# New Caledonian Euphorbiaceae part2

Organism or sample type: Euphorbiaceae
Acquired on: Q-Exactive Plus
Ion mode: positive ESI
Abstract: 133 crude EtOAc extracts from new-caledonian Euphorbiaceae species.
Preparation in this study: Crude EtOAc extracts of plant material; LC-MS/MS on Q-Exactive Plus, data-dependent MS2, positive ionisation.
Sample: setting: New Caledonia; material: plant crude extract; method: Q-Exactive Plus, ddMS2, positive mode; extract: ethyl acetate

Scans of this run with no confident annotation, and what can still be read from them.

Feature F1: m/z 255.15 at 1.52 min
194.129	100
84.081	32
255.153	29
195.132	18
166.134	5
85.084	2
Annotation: Small ions: 84.081 C5H10N+. Possible markers: 84.081 (lysine or pipecolate immonium).

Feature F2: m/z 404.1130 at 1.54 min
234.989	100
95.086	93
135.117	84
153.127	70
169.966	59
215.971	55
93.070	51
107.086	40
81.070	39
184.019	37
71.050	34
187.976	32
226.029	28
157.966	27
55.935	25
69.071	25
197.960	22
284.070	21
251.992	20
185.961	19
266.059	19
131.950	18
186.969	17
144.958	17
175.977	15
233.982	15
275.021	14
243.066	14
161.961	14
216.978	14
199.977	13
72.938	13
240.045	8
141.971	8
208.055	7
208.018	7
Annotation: Small ions: 153.127 C10H17O+, 135.117 C10H15+, 107.086 C8H11+, 95.086 C7H11+, 93.070 C7H9+, 81.070 C6H9+, 71.050 C4H7O+.

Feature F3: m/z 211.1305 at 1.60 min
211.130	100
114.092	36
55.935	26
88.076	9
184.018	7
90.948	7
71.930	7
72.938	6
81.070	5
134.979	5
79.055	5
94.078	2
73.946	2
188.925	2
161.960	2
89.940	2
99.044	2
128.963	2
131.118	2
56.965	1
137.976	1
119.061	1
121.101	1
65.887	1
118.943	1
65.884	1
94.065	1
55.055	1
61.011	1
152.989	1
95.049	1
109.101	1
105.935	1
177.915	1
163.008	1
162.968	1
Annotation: Small ions: 88.076 C4H10NO+.

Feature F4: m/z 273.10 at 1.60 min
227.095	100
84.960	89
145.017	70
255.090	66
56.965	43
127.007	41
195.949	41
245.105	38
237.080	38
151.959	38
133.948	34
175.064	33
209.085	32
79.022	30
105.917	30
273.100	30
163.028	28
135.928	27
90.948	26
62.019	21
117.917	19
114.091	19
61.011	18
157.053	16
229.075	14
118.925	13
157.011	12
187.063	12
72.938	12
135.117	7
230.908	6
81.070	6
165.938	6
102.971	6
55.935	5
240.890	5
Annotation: Small ions: 135.117 C10H15+, 114.091 C6H12NO+, 81.070 C6H9+.

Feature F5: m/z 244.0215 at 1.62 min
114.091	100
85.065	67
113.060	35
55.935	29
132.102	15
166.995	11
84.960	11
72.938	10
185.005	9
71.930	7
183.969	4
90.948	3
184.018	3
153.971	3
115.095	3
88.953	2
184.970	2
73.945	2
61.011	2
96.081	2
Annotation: No confident match or formula.

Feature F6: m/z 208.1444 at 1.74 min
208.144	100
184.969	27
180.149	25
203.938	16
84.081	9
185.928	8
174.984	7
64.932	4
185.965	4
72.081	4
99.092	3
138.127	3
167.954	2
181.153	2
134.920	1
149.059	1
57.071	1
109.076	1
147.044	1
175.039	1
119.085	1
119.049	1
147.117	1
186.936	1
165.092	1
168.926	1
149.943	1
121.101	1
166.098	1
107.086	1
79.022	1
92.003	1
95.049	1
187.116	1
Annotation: Small ions: 138.127 C9H16N+, 99.092 C5H11N2+, 84.081 C5H10N+, 72.081 C4H10N+. Possible markers: 84.081 (lysine or pipecolate immonium).

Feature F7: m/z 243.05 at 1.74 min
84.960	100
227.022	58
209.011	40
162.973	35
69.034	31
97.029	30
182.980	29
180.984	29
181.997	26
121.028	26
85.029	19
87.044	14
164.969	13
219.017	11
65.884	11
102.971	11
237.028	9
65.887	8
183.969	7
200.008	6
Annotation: Small ions: 97.029 C5H5O2+, 87.044 C4H7O2+, 85.029 C4H5O2+, 69.034 C4H5O+.

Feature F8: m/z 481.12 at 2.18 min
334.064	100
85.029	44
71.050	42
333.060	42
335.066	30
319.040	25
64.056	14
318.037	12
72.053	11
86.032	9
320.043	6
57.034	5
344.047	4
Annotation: Small ions: 85.029 C4H5O2+, 71.050 C4H7O+.

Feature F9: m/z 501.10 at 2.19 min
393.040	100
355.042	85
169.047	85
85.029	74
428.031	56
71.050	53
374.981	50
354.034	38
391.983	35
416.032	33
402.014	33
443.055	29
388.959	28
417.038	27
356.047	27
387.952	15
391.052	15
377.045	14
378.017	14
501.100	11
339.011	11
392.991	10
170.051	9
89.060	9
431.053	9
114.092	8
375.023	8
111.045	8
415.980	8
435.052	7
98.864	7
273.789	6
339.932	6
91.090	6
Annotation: Small ions: 114.092 C6H12NO+, 111.045 C6H7O2+, 89.060 C4H9O2+, 85.029 C4H5O2+.

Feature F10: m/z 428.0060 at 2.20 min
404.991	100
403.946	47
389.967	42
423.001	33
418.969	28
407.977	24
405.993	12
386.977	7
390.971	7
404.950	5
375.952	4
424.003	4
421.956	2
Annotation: Reads as inorganic or metal-containing ion. Confidence 0.80.

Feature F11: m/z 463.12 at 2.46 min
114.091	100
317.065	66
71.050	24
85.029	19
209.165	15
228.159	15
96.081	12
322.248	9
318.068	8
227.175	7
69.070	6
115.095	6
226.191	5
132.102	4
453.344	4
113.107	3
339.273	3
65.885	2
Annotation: Small ions: 114.091 C6H12NO+, 96.081 C6H10N+, 85.029 C4H5O2+, 71.050 C4H7O+, 69.070 C5H9+.

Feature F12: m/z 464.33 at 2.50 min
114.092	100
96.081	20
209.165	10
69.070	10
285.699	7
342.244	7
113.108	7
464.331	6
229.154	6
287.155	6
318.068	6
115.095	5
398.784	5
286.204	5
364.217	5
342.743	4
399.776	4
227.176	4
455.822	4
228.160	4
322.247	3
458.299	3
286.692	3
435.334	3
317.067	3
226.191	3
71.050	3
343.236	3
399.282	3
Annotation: Small ions: 114.092 C6H12NO+, 113.108 C6H13N2+, 96.081 C6H10N+, 69.070 C5H9+.

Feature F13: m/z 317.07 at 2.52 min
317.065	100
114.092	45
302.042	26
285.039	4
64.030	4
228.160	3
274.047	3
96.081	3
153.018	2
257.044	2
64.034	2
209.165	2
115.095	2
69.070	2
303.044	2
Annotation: Small ions: 114.092 C6H12NO+, 96.081 C6H10N+.

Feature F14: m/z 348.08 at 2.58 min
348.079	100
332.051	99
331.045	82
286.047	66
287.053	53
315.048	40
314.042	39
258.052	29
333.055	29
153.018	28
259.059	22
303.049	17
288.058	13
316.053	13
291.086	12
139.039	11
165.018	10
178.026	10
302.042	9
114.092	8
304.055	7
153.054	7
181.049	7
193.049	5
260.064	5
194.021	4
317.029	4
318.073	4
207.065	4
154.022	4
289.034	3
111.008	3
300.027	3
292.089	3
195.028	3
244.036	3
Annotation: The ion is C17H15O8+. What was isolated is the M+1 isotope of that ion.

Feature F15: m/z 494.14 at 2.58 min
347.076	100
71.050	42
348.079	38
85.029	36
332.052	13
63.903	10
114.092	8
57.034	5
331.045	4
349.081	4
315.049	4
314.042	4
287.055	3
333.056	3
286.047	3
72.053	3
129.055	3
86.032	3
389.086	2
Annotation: Small ions: 114.092 C6H12NO+, 85.029 C4H5O2+, 71.050 C4H7O+.

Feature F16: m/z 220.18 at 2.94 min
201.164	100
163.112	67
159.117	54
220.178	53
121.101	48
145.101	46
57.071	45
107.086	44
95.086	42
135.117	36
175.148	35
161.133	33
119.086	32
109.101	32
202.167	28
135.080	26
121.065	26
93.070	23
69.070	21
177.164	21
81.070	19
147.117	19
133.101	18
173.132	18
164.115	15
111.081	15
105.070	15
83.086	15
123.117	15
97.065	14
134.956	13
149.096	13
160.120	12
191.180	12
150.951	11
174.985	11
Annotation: Small ions: 173.132 C13H17+, 161.133 C12H17+, 159.117 C12H15+, 147.117 C11H15+, 145.101 C11H13+, 135.117 C10H15+, 123.117 C9H15+, 119.086 C9H11+, 109.101 C8H13+, 107.086 C8H11+, 105.070 C8H9+, 95.086 C7H11+, 93.070 C7H9+, 83.086 C6H11+, 81.070 C6H9+, 69.070 C5H9+.
